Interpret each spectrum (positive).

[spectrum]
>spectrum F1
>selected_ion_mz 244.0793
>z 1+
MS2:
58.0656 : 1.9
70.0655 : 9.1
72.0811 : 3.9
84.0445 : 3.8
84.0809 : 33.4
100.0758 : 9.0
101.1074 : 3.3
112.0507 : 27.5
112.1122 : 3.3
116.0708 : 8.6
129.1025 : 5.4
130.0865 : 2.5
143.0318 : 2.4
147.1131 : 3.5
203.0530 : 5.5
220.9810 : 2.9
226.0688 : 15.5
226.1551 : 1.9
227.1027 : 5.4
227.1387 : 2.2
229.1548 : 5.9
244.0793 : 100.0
Likely formula C8H15NO6 ([M+Na]+, ion C8H15NNaO6+). Class: Organooxygen compounds. Retention 0.3 min.
Ranked candidates for C8H15NO6 [M+Na]+: 0.25 N-acetylglucosamine, CC(=O)NC1C(O)OC(CO)C(O)C1O; 0.14 CN(C=O)C1C(O)OC(CO)C(O)C1O; 0.09 N-Acetyl-D-Mannosamine, CC(=O)NC(C=O)C(O)C(O)C(O)CO; 0.52 not listed
Fragment ions: 58.0656 = C3H8N+; 70.0655 = C4H8N+; 72.0811 = C4H10N+; 84.0445 = C4H6NO+; 84.0809 = C5H10N+; 100.0758 = C5H10NO+; 116.0708 = C5H10NO2+; 130.0865 = C6H12NO2+; 143.0318 = C4H8NaO4+; 203.0530 = C6H12NaO6+ (C2H3N lost); 226.0688 = C8H13NNaO5+ (H2O lost); 244.0793 = C8H15NNaO6+ (precursor)

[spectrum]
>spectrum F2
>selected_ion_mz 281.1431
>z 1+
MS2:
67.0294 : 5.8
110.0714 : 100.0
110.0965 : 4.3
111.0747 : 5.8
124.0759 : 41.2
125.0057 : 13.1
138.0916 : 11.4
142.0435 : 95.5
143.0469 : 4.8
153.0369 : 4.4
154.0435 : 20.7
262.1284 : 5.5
Ranked ion formulas (unconfirmed): C13H21N4OS+, score 0.84. Top candidate: [M+H]+ of C13H20N4OS. If C13H21N4OS+: fragment formulas: 154.0435 C6H8N3S+, 153.0369 C8H9OS+, 142.0435 C5H8N3S+, 138.0916 C8H12NO+, 125.0057 C6H5OS+, 124.0759 C7H10NO+, 110.0965 C7H12N+, 110.0714 C5H8N3+, 67.0294 C3H3N2+. Retention 0.5 min.

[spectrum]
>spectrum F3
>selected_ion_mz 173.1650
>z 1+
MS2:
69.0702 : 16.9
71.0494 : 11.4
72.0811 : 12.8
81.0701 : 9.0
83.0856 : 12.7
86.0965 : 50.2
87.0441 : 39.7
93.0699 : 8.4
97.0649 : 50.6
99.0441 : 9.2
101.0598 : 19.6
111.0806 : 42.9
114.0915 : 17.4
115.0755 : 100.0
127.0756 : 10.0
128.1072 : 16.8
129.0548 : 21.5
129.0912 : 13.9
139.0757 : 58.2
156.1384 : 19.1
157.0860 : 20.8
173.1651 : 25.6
Likely formula C9H20N2O ([M+H]+, ion C9H21N2O+). Much of the strong signal is not assigned to this ion. Retention 0.5 min.

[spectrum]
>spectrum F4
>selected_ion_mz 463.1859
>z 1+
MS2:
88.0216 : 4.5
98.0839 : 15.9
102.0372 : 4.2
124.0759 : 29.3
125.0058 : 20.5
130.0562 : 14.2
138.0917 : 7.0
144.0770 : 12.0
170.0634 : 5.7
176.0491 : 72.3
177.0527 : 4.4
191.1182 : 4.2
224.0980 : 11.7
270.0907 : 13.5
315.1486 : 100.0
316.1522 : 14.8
Fragments with one fitting formula: 144.0770 C5H10N3O2+, 138.0917 C8H12NO+, 124.0759 C7H10NO+. Ranked ion formulas (unconfirmed): C18H31N4O8S+, score 0.28. Retention 0.5 min.

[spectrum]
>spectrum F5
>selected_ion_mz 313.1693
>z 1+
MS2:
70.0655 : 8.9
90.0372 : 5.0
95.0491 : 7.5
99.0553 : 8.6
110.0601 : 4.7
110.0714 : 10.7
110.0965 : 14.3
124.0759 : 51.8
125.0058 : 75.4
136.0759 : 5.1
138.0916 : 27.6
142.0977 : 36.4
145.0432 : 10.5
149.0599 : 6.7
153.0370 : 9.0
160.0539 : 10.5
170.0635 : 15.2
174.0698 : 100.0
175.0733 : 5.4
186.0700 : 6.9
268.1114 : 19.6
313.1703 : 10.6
Losses from the precursor: C2H7N to 268.1114. Ranked ion formulas (unconfirmed): C14H25N4O2S+, score 0.50. Top candidate: [M+H]+ of C14H24N4O2S. If C14H25N4O2S+: fragments: 268.1114 C12H18N3O2S+, 186.0700 C7H12N3OS+, 174.0698 C6H12N3OS+, 170.0635 C8H12NOS+, 160.0539 C5H10N3OS+, 153.0370 C8H9OS+, 149.0599 C9H9O2+, 145.0432 C5H9N2OS+, 142.0977 C6H12N3O+, 138.0916 C8H12NO+, 136.0759 C8H10NO+, 125.0058 C6H5OS+, 124.0759 C7H10NO+, 110.0965 C7H12N+, 110.0714 C5H8N3+, 110.0601 C6H8NO+, 99.0553 C4H7N2O+, 95.0491 C6H7O+, 90.0372 C3H8NS+, 70.0655 C4H8N+. Retention 0.5 min.

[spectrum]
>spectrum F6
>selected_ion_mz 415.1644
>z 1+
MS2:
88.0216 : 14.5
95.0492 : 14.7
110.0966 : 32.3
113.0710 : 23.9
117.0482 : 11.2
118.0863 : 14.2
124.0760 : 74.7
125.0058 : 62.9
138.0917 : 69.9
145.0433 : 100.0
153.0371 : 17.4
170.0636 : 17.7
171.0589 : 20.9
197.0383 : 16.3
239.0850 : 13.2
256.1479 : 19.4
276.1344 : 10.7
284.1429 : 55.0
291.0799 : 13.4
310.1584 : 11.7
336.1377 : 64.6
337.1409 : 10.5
Fragments with one fitting formula: 138.0917 C8H12NO+, 124.0760 C7H10NO+, 118.0863 C5H12NO2+, 113.0710 C5H9N2O+, 110.0966 C7H12N+, 95.0492 C6H7O+. Ranked ion formulas (unconfirmed): C17H27N4O6S+, score 0.21. Retention 0.4 min.

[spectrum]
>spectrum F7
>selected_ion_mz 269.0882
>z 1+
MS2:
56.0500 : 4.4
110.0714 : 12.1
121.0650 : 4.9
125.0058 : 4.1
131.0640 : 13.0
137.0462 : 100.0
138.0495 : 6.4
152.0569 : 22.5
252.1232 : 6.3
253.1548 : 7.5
Tentatively Inosine, O=c1nc[nH]c2c1ncn2C1OC(CO)C(O)C1O (C10H12N4O5, [M+H]+). Class: Purine nucleosides. Retention 0.4 min.
Ranked candidates for C10H12N4O5 [M+H]+: 0.67 Inosine, O=c1nc[nH]c2c1ncn2C1OC(CO)C(O)C1O; 0.04 Allopurinol riboside, OCC1OC(n2ncc3c(O)ncnc32)C(O)C1O; 0.29 not listed
Fragment ions: 56.0500 = C3H6N+; 110.0714 = C5H8N3+; 121.0650 = C8H9O+; 137.0462 = C5H5N4O+

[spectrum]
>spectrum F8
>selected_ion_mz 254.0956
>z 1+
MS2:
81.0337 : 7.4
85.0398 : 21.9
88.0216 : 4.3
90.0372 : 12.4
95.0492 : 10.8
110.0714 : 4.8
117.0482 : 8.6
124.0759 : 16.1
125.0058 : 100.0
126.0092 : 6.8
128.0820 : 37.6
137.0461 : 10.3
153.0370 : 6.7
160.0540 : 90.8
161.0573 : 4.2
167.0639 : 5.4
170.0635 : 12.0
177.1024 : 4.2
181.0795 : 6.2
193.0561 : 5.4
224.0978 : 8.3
Best ion formula, uncertain: C11H16N3O2S+. Retention 0.4 min.
Fragment ions: 81.0337 = C5H5O+; 85.0398 = C3H5N2O+; 88.0216 = C3H6NS+; 90.0372 = C3H8NS+; 95.0492 = C6H7O+; 110.0714 = C5H8N3+; 117.0482 = C4H9N2S+; 124.0759 = C7H10NO+; 125.0058 = C6H5OS+; 128.0820 = C5H10N3O+; 153.0370 = C8H9OS+; 160.0540 = C5H10N3OS+ (C6H6O lost); 167.0639 = C8H11N2S+ (C3H5NO2 lost); 170.0635 = C8H12NOS+ (C3H4N2O lost); 177.1024 = C10H13N2O+ (CH3NOS lost); 181.0795 = C9H13N2S+ (C2H3NO2 lost)

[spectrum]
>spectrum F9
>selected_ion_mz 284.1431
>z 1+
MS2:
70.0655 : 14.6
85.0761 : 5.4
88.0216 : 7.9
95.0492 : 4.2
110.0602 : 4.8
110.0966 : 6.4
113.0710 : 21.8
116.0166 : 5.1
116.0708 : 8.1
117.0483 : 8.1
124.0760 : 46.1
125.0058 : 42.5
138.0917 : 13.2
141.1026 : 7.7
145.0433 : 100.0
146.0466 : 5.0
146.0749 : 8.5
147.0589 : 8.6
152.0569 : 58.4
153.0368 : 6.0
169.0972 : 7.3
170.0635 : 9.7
Likely formula C13H21N3O2S ([M+H]+, ion C13H22N3O2S+). Retention 0.4 min.
Fragment ions: 70.0655 = C4H8N+; 85.0761 = C4H9N2+; 88.0216 = C3H6NS+; 95.0492 = C6H7O+; 110.0602 = C6H8NO+; 110.0966 = C7H12N+; 113.0710 = C5H9N2O+; 116.0166 = C4H6NOS+; 116.0708 = C5H10NO2+; 117.0483 = C4H9N2S+; 124.0760 = C7H10NO+; 125.0058 = C6H5OS+; 138.0917 = C8H12NO+; 141.1026 = C7H13N2O+; 145.0433 = C5H9N2OS+; 146.0749 = C5H12N3S+; 147.0589 = C5H11N2OS+; 153.0368 = C8H9OS+; 169.0972 = C8H13N2O2+; 170.0635 = C8H12NOS+

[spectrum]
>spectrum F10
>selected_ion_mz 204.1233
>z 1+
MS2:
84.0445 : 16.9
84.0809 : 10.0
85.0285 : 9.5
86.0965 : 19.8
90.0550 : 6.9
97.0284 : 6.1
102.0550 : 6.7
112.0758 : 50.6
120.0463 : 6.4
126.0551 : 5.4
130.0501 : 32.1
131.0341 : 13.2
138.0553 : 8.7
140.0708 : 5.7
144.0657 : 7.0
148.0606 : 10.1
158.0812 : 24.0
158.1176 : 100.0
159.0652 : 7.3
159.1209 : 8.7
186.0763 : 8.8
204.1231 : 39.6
Ion formula C9H18NO4+; adduct and structure open. Class: Carboxylic acids and derivatives. A better scan would help confirm this. Retention 0.5 min.
Fragment ions: 84.0445 = C4H6NO+; 84.0809 = C5H10N+; 85.0285 = C4H5O2+; 86.0965 = C5H12N+; 90.0550 = C3H8NO2+; 97.0284 = C5H5O2+; 102.0550 = C4H8NO2+; 112.0758 = C6H10NO+ (C3H8O3 lost); 126.0551 = C6H8NO2+ (C3H10O2 lost); 130.0501 = C5H8NO3+ (C4H10O lost); 131.0341 = C5H7O4+ (C4H11N lost); 138.0553 = C7H8NO2+ (C2H10O2 lost); 140.0708 = C7H10NO2+ (C2H8O2 lost); 144.0657 = C6H10NO3+ (C3H8O lost); 148.0606 = C5H10NO4+ (C4H8 lost); 158.0812 = C7H12NO3+ (C2H6O lost); 158.1176 = C8H16NO2+ (CH2O2 lost); 159.0652 = C7H11O4+ (C2H7N lost); 204.1231 = C9H18NO4+ (precursor)

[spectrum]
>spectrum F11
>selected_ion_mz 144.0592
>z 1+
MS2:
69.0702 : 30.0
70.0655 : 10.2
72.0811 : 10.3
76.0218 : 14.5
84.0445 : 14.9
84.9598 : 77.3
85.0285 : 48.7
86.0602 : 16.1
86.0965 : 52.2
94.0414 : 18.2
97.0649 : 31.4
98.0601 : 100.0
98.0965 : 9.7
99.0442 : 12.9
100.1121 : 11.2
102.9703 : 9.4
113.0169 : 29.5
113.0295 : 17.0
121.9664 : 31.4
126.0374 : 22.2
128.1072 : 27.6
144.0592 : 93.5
Losses from the precursor: CH5N to 113.0169. Fragments with one fitting formula: 97.0649 C6H9O+, 70.0655 C4H8N+, 69.0702 C5H9+. Retention 0.4 min.

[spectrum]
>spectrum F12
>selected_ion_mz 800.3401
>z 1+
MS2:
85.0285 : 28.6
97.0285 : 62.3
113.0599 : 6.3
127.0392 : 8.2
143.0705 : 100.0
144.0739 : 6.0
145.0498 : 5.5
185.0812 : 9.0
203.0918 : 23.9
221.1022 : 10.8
Fragments with one fitting formula: 145.0498 C6H9O4+, 143.0705 C7H11O3+, 127.0392 C6H7O3+, 113.0599 C6H9O2+, 97.0285 C5H5O2+, 85.0285 C4H5O2+. Retention 0.4 min.

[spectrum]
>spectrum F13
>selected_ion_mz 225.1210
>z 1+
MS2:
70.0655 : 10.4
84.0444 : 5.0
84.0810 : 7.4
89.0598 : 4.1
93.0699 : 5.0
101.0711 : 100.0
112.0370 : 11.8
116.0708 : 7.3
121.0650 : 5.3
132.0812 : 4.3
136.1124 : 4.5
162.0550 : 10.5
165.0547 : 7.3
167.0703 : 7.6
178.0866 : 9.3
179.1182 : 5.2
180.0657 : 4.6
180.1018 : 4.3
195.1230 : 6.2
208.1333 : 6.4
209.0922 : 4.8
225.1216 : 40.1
Likely formula C9H18N2O3 ([M+Na]+, ion C9H18N2NaO3+). A better scan would help confirm this. Retention 0.6 min.
Ranked candidates for C9H18N2O3 [M+Na]+: 0.06 Ala-Leu, CC(C)CC(NC(=O)C(C)N)C(=O)O; 0.06 Leu-ala, CC(C)CC(N)C(=O)NC(C)C(=O)O; 0.04 Ala-Ile, CCC(C)C(NC(=O)C(C)N)C(=O)O; 0.84 not listed
Fragment ions: 70.0655 = C4H8N+; 84.0444 = C4H6NO+; 84.0810 = C5H10N+; 89.0598 = C4H9O2+; 93.0699 = C7H9+; 101.0711 = C4H9N2O+; 112.0370 = C3H7NNaO2+; 116.0708 = C5H10NO2+; 121.0650 = C8H9O+; 132.0812 = C9H10N+ (H8NNaO3 lost); 136.1124 = C9H14N+ (H4NNaO3 lost); 225.1216 = C9H18N2NaO3+ (precursor)

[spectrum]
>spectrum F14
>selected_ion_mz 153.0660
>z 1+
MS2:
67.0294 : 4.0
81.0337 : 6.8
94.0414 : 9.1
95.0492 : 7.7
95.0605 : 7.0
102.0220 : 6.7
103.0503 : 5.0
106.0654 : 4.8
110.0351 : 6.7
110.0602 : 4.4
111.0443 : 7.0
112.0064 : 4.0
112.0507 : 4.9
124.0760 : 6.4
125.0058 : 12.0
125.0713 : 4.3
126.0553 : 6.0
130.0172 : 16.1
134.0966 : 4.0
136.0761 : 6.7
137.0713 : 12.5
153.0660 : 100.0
Likely formula C7H8N2O2 ([M+H]+, ion C7H9N2O2+). Retention 0.4 min.

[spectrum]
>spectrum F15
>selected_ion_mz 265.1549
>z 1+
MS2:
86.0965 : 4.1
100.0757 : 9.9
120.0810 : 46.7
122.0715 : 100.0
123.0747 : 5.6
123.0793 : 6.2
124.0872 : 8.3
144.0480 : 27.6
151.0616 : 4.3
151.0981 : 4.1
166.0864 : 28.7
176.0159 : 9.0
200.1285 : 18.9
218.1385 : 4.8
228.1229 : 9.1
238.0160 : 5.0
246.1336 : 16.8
Best ion formula, uncertain: C14H21N2O3+. Retention 0.6 min.

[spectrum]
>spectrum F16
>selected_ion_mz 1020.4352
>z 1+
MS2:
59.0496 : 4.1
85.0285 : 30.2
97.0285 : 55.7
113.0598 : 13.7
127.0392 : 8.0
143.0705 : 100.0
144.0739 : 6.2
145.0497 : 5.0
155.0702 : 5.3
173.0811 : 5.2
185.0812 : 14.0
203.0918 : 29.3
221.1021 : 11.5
Fragments with one fitting formula: 173.0811 C8H13O4+, 155.0702 C8H11O3+, 145.0497 C6H9O4+, 143.0705 C7H11O3+, 127.0392 C6H7O3+, 113.0598 C6H9O2+, 97.0285 C5H5O2+, 85.0285 C4H5O2+. Retention 0.5 min.

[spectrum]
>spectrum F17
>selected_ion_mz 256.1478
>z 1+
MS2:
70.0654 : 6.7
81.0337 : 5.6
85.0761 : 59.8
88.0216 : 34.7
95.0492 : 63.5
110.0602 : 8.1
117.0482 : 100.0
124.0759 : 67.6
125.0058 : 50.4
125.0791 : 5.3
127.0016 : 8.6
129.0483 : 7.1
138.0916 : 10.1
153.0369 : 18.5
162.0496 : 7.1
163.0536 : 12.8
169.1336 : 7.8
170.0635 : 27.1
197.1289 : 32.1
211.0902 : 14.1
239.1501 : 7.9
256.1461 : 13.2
Likely formula C12H21N3OS ([M+H]+, ion C12H22N3OS+). Retention 0.5 min.
Fragment ions: 70.0654 = C4H8N+; 81.0337 = C5H5O+; 85.0761 = C4H9N2+; 88.0216 = C3H6NS+; 95.0492 = C6H7O+; 110.0602 = C6H8NO+; 117.0482 = C4H9N2S+; 124.0759 = C7H10NO+; 125.0058 = C6H5OS+; 129.0483 = C5H9N2S+; 138.0916 = C8H12NO+; 153.0369 = C8H9OS+; 169.1336 = C9H17N2O+ (C3H5NS lost); 170.0635 = C8H12NOS+ (C4H10N2 lost); 211.0902 = C10H15N2OS+ (C2H7N lost); 256.1461 = C12H22N3OS+ (precursor)

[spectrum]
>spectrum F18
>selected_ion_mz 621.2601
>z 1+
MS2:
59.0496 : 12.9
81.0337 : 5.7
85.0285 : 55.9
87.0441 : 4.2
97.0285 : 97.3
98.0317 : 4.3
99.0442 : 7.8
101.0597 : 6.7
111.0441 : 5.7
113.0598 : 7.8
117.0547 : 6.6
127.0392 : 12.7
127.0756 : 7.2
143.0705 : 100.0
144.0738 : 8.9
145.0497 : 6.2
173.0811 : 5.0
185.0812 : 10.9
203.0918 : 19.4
Best ion formula, uncertain: C24H45O18+. Class: Organooxygen compounds. Retention 0.4 min.
Fragment ions: 59.0496 = C3H7O+; 81.0337 = C5H5O+; 85.0285 = C4H5O2+; 87.0441 = C4H7O2+; 97.0285 = C5H5O2+; 99.0442 = C5H7O2+; 101.0597 = C5H9O2+; 111.0441 = C6H7O2+; 113.0598 = C6H9O2+; 117.0547 = C5H9O3+; 127.0392 = C6H7O3+; 127.0756 = C7H11O2+; 143.0705 = C7H11O3+; 145.0497 = C6H9O4+; 173.0811 = C8H13O4+; 185.0812 = C9H13O4+; 203.0918 = C9H15O5+

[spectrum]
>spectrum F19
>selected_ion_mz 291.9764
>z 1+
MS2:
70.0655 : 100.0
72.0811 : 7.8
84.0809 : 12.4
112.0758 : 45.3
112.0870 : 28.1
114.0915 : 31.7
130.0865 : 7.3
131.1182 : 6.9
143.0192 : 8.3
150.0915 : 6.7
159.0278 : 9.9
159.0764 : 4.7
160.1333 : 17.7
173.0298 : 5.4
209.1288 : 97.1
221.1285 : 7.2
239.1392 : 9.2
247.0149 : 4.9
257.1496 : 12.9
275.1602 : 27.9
Fragments with one fitting formula: 84.0809 C5H10N+, 72.0811 C4H10N+, 70.0655 C4H8N+. Retention 0.3 min.

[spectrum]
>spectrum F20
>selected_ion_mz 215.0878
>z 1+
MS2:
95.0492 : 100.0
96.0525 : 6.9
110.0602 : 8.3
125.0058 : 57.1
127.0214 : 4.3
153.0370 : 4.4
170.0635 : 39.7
No confident match or formula. Retention 0.2 min.

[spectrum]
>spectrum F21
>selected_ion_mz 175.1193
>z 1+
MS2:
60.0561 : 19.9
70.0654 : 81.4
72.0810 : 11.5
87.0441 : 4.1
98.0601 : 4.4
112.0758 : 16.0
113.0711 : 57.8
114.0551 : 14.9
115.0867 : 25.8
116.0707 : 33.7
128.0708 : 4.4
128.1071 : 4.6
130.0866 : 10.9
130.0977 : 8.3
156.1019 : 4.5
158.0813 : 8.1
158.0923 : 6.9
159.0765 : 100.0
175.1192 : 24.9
[M+H]+ of C6H14N4O2, probably Arginine, NC(N)=NCCCC(N)C(=O)O. Class: Carboxylic acids and derivatives. Retention 0.2 min.
Ranked candidates for C6H14N4O2 [M+H]+: 0.90 Arginine, NC(N)=NCCCC(N)C(=O)O; 0.10 not listed
Fragment ions: 70.0654 = C4H8N+; 72.0810 = C4H10N+; 87.0441 = C4H7O2+ (C2H8N4 lost); 98.0601 = C5H8NO+ (CH7N3O lost); 113.0711 = C5H9N2O+ (CH6N2O lost); 114.0551 = C5H8NO2+ (CH7N3 lost); 115.0867 = C5H11N2O+ (CH4N2O lost); 116.0707 = C5H10NO2+ from *CCCC(N)C(=O)O; 130.0977 = C5H12N3O+ (CH3NO lost); 158.0923 = C6H12N3O2+ (NH3 lost); 175.1192 = C6H15N4O2+ (precursor)

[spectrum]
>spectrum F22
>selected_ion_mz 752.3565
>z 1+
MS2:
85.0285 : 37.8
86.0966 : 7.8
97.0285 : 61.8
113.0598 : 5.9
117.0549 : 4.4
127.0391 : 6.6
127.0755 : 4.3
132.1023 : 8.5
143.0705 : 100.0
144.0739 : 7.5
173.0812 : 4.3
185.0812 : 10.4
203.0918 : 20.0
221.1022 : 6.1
Fragments with one fitting formula: 143.0705 C7H11O3+, 132.1023 C6H14NO2+, 127.0391 C6H7O3+, 113.0598 C6H9O2+, 97.0285 C5H5O2+, 86.0966 C5H12N+, 85.0285 C4H5O2+. Ranked ion formulas (unconfirmed): C30H58NO20+, score 0.16. Retention 0.4 min.

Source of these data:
Species: Homo sapiens
MS platform: Q Exactive
Study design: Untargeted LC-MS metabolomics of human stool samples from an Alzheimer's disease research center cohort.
This injection: material: stool
Title: U19 Stanford ADRC Samples
